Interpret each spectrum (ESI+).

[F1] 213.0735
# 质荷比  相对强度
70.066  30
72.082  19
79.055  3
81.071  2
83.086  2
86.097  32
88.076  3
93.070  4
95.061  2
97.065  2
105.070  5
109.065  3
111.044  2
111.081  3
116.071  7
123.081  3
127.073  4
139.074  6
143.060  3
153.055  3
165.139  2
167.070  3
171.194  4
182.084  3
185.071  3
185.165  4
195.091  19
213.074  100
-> Losses from the precursor: C2H2O3 to 139.074, C3H2O3 to 127.073. Low-mass fragments fit 143.060 C9H7N2+, 111.081 C7H11O+, 97.065 C6H9O+, 95.061 C5H7N2+, 83.086 C6H11+. No confident formula. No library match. Retention time: 477 s.

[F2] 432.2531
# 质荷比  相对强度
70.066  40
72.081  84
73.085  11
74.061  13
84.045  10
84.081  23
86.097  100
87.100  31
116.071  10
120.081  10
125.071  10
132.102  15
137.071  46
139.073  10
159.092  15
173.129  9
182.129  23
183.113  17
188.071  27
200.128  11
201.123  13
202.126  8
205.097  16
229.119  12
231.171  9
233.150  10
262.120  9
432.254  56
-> Low-mass fragments fit 173.129 C8H17N2O2+, 159.092 C10H11N2+, 137.071 C7H9N2O+, 132.102 C6H14NO2+, 125.071 C6H9N2O+, 120.081 C8H10N+, 116.071 C5H10NO2+, 86.097 C5H12N+, 84.081 C5H10N+, 84.045 C4H6NO+, 74.061 C3H8NO+. No confident formula. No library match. Retention time: 479 s.

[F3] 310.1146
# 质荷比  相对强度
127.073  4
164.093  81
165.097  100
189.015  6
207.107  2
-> Ion formula probably C12H16N5O5+. Retention time: 480 s.

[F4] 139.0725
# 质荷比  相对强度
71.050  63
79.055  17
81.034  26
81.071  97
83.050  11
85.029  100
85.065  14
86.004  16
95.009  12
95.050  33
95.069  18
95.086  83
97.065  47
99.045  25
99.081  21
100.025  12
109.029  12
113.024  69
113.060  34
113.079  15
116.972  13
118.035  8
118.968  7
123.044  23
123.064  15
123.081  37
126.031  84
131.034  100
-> Low-mass fragments fit 99.081 C6H11O+, 97.065 C6H9O+, 95.050 C6H7O+, 85.065 C5H9O+. No confident formula. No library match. Retention time: 482 s.

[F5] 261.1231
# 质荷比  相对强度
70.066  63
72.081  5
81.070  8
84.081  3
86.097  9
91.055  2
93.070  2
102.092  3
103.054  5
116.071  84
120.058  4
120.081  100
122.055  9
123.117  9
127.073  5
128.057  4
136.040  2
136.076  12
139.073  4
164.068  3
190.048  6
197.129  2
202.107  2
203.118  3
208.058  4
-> Tentatively cyclo(tyrosyl-prolyl), O=C1NC(Cc2ccc(O)cc2)C(=O)N2CCCC12 or a related isomer (C14H16N2O3, [M+H]+). Likely class: Carboxylic acids and derivatives. Confidence 0.70. Retention time: 482 s.
Candidates for C14H16N2O3 [M+H]+, with the chance of each: cyclo(tyrosyl-prolyl), O=C1NC(Cc2ccc(O)cc2)C(=O)N2CCCC12 70%; cyclo(-L-Phe-D-6-Hyp), O=C1C(Cc2ccccc2)N=C(O)C2(O)CCCN12 8%; 3S-hydroxylcyclo(S-Pro-S-Phe), O=C1NC(Cc2ccccc2)C(=O)N2C(O)CCC12 7%; cyclo(Phe-4-Hyp), O=C1C(Cc2ccccc2)N=C(O)C2CC(O)CN12 4%; none of these 11%
Peak formulas, by exact mass: 136.076 C8H10NO+; 120.081 C8H10N+; 116.071 C5H10NO2+; 103.054 C8H7+; 86.097 C5H12N+; 81.070 C6H9+; 72.081 C4H10N+; 70.066 C4H8N+

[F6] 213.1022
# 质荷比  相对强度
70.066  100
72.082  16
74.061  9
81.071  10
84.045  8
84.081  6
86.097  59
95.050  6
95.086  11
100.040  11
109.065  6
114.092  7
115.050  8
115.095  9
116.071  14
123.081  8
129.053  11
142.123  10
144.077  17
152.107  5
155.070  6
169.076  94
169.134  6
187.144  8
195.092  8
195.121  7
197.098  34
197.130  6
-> Ion formula probably C13H13N2O+. Confidence 0.86. Retention time: 483 s.
Candidates for C13H14N2O2 [M+H-H2O]+, with the chance of each: Metomidate, COC(=O)c1cncn1C(C)c1ccccc1 14%; none of these 86%
Peak formulas, by exact mass: 195.092 C13H11N2+ loss of H2O; 169.076 C11H9N2+ loss of C2H4O; 109.065 C7H9O+; 95.050 C6H7O+; 84.045 C4H6NO+; 81.071 C6H9+; 74.061 C3H8NO+; 70.066 C4H8N+

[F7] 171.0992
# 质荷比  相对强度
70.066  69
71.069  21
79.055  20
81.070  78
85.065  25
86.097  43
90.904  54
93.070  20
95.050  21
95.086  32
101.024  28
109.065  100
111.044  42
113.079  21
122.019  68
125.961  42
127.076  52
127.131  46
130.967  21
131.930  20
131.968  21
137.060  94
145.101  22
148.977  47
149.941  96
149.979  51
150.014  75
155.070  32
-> Low-mass fragments fit 127.076 C7H11O2+, 111.044 C6H7O2+, 95.050 C6H7O+. No confident formula. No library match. Retention time: 483 s.

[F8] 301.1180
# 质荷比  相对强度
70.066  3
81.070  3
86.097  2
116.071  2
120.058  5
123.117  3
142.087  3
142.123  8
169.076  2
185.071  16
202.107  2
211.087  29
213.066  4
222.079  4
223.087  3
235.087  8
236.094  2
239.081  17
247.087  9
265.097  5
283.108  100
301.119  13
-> Tentatively 3,4,5-trihydroxy-1-(9H-pyrido[3,4-b]indol-1-yl)pentan-1-one, O=C(CC(O)C(O)CO)c1nccc2c1[nH]c1ccccc12 (C16H16N2O4, [M+H]+). Likely class: Harmala alkaloids. Confidence 0.62. Retention time: 484 s.
Candidates for C16H16N2O4 [M+H]+, with the chance of each: 3,4,5-trihydroxy-1-(9H-pyrido[3,4-b]indol-1-yl)pentan-1-one, O=C(CC(O)C(O)CO)c1nccc2c1[nH]c1ccccc12 62%; 3,4,5-trihydroxy-2-(9H-pyrido[3,4-b]indol-1-yl)pentanal, O=CC(c1nccc2c1[nH]c1ccccc12)C(O)C(O)CO 3%; none of these 35%
Peak formulas, by exact mass: 301.119 C16H17N2O4+ (precursor); 283.108 C16H15N2O3+ loss of H2O; 265.097 C16H13N2O2+ loss of 2 H2O; 247.087 C16H11N2O+ loss of 3 H2O; 239.081 C14H11N2O2+ loss of C2H6O2; 235.087 C15H11N2O+ loss of CH6O3; 211.087 C13H11N2O+ loss of C3H6O3; 185.071 C11H9N2O+

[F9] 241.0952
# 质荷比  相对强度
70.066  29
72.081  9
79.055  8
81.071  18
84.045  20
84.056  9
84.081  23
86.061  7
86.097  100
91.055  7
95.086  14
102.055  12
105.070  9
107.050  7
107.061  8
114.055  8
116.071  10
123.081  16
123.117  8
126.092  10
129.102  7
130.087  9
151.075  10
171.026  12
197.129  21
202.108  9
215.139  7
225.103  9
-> Low-mass fragments fit 130.087 C6H12NO2+, 129.102 C6H13N2O+, 126.092 C7H12NO+, 123.081 C8H11O+, 116.071 C5H10NO2+, 114.055 C5H8NO2+, 107.061 C6H7N2+, 107.050 C7H7O+, 105.070 C8H9+, 102.055 C4H8NO2+, 95.086 C7H11+, 91.055 C7H7+, 86.097 C5H12N+, 84.081 C5H10N+, 84.056 C3H6N3+, 84.045 C4H6NO+, 79.055 C6H7+, 72.081 C4H10N+. No confident formula. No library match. Retention time: 486 s.

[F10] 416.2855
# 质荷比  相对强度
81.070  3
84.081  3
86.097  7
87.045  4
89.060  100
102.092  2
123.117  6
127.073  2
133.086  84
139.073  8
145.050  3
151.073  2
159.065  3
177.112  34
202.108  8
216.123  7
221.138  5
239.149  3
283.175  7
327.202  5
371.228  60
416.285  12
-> Likely formula C18H38O9 ([M+NH4]+, ion C18H42NO9+). Likely class: Organooxygen compounds. A better scan would help confirm this. Confidence 0.78. Retention time: 486 s.
Candidates for C18H38O9 [M+NH4]+, with the chance of each: 3,6,9,12,15,18,21,24-octaoxahexacosan-1-ol, CCOCCOCCOCCOCCOCCOCCOCCOCCO 30%; none of these 70%
Peak formulas, by exact mass: 416.285 C18H42NO9+ (precursor); 371.228 C16H35O9+ loss of C2H7N; 327.202 C14H31O8+ loss of C4H11NO; 283.175 C12H27O7+; 221.138 C10H21O5+; 216.123 C10H18NO4+; 202.108 C9H16NO4+; 177.112 C8H17O4+; 133.086 C6H13O3+; 123.117 C9H15+; 89.060 C4H9O2+

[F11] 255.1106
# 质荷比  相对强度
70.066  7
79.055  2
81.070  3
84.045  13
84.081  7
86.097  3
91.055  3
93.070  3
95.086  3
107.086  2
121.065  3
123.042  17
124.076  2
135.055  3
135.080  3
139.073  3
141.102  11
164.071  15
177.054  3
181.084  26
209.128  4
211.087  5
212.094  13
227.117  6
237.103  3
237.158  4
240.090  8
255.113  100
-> Low-mass fragments fit 141.102 C7H13N2O+, 135.080 C9H11O+, 135.055 C7H7N2O+, 124.076 C7H10NO+, 121.065 C8H9O+, 107.086 C8H11+, 95.086 C7H11+, 93.070 C7H9+, 91.055 C7H7+, 86.097 C5H12N+, 84.081 C5H10N+, 84.045 C4H6NO+, 81.070 C6H9+, 79.055 C6H7+. No confident formula. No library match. Retention time: 487 s.

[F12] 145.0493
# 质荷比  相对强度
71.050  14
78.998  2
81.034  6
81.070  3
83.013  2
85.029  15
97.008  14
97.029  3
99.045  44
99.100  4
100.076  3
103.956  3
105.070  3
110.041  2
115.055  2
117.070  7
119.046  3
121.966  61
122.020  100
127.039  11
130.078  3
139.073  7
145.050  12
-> Ion formula C6H9O4+; adduct and structure open. A better scan would help confirm this. Much of the strong signal is not assigned to this ion. Retention time: 488 s.

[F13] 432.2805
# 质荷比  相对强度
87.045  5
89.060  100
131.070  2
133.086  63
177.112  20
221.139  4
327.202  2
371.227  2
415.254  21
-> [M+NH4]+ of C18H38O10, probably Nonaethylene glycol, OCCOCCOCCOCCOCCOCCOCCOCCOCCO. Likely class: Organooxygen compounds. Confidence 0.88. Retention time: 491 s.
Candidates for C18H38O10 [M+NH4]+, with the chance of each: Nonaethylene glycol, OCCOCCOCCOCCOCCOCCOCCOCCOCCO 88%; none of these 12%
Peak formulas, by exact mass: 415.254 C18H39O10+ loss of NH3; 177.112 C8H17O4+; 133.086 C6H13O3+; 89.060 C4H9O2+; 87.045 C4H7O2+

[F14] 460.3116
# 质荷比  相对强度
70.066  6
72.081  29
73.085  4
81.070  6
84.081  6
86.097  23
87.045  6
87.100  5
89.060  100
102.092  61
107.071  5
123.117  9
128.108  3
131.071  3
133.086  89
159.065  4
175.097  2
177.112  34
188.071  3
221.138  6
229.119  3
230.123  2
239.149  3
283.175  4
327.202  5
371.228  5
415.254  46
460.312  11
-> Ion formula probably C20H46NO10+. Likely class: Organooxygen compounds. Confidence 0.76. Retention time: 492 s.
Peak formulas, by exact mass: 460.312 C20H46NO10+ (precursor); 415.254 C18H39O10+ loss of C2H7N; 371.228 C16H35O9+ loss of C4H11NO; 327.202 C14H31O8+; 221.138 C10H21O5+; 177.112 C8H17O4+; 159.065 C7H11O4+; 133.086 C6H13O3+; 123.117 C9H15+; 107.071 C4H11O3+; 89.060 C4H9O2+; 87.045 C4H7O2+; 81.070 C6H9+

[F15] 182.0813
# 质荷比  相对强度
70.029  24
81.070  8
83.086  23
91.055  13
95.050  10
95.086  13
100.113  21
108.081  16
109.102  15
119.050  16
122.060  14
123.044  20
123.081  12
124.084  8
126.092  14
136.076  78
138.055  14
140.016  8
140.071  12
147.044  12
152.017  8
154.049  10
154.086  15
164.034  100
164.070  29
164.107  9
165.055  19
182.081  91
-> Likely formula C9H11NO3 ([M+H]+, ion C9H12NO3+). Confidence 0.85. Retention time: 494 s.
Candidates for C9H11NO3 [M+H]+, with the chance of each: Tyrosine, NC(Cc1ccc(O)cc1)C(=O)O 17%; none of these 83%
Peak formulas, by exact mass: 182.081 C9H12NO3+ (precursor); 165.055 C9H9O3+ loss of NH3; 154.086 C8H12NO2+ loss of CO; 147.044 C9H7O2+ loss of H2O + NH3; 140.071 C7H10NO2+ loss of C2H2O; 138.055 C7H8NO2+ loss of C2H4O; 136.076 C8H10NO+ loss of CH2O2; 126.092 C7H12NO+ loss of C2O2; 123.081 C8H11O+ loss of CHNO2; 123.044 C7H7O2+ loss of C2H5NO; 122.060 C7H8NO+ loss of C2H4O2; 119.050 C8H7O+ loss of CH5NO2; 108.081 C7H10N+ loss of C2H2O3; 95.086 C7H11+ loss of C2HNO3; 95.050 C6H7O+ loss of C3H5NO2; 91.055 C7H7+ loss of C2H5NO3; 83.086 C6H11+ loss of C3HNO3; 81.070 C6H9+; 70.029 C3H4NO+

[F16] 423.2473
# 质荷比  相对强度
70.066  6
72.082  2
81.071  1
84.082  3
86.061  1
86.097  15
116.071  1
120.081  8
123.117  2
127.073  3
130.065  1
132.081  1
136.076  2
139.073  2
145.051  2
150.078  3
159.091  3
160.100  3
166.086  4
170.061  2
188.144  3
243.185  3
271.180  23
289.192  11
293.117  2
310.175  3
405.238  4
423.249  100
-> Ion formula probably C22H35N2O6+. A better scan would help confirm this. Confidence 0.60. Retention time: 494 s.
Peak formulas, by exact mass: 423.249 C22H35N2O6+ (precursor); 405.238 C22H33N2O5+ loss of H2O; 289.192 C17H25N2O2+; 271.180 C17H23N2O+; 188.144 C13H18N+; 170.061 C11H8NO+; 166.086 C9H12NO2+; 160.100 C10H12N2+•; 159.091 C10H11N2+; 145.051 C6H9O4+; 136.076 C8H10NO+; 132.081 C9H10N+; 130.065 C9H8N+; 123.117 C9H15+; 120.081 C8H10N+; 116.071 C5H10NO2+; 86.097 C5H12N+; 86.061 C4H8NO+; 84.082 C5H10N+; 81.071 C6H9+; 72.082 C4H10N+; 70.066 C4H8N+

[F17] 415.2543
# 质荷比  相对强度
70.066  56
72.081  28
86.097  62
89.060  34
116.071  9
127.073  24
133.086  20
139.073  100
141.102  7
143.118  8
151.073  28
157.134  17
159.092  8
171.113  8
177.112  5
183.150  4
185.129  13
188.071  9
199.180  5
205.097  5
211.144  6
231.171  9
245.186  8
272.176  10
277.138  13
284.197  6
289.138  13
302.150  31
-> Low-mass fragments fit 171.113 C8H15N2O2+, 159.092 C10H11N2+, 157.134 C8H17N2O+, 143.118 C7H15N2O+, 141.102 C7H13N2O+, 133.086 C6H13O3+, 116.071 C5H10NO2+, 89.060 C4H9O2+, 86.097 C5H12N+. No confident formula. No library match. Retention time: 495 s.

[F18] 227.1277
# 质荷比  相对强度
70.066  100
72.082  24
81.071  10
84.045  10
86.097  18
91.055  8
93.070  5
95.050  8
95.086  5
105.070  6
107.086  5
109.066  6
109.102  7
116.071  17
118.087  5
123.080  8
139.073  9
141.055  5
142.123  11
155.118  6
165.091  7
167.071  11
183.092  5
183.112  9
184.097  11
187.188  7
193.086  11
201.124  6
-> Losses from the precursor: C6H10O4 to 81.071. Low-mass fragments fit 167.071 C9H11O3+, 141.055 C7H9O3+, 123.080 C8H11O+, 118.087 C5H12NO2+, 109.102 C8H13+, 109.066 C7H9O+, 107.086 C8H11+, 105.070 C8H9+, 95.086 C7H11+, 95.050 C6H7O+, 93.070 C7H9+, 91.055 C7H7+, 86.097 C5H12N+, 81.071 C6H9+. No confident formula. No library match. Retention time: 497 s.

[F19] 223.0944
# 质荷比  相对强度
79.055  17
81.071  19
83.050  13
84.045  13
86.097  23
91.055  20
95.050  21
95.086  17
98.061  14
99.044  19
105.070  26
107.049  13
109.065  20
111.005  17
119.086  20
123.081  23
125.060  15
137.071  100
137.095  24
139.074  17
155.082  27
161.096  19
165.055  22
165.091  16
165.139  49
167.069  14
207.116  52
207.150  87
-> Losses from the precursor: C3H2O3 to 137.095. Low-mass fragments fit 155.082 C7H11N2O2+, 125.060 C7H9O2+, 123.081 C8H11O+, 109.065 C7H9O+, 99.044 C5H7O2+, 98.061 C5H8NO+, 95.086 C7H11+, 95.050 C6H7O+, 86.097 C5H12N+, 84.045 C4H6NO+, 83.050 C5H7O+, 81.071 C6H9+. No confident formula. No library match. Retention time: 498 s.

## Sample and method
Study organism: Streptomyces
Instrument: Q Exactive
Extract: methanol
Study: Comparative genomics metabolomics analysis of Streptomyces species
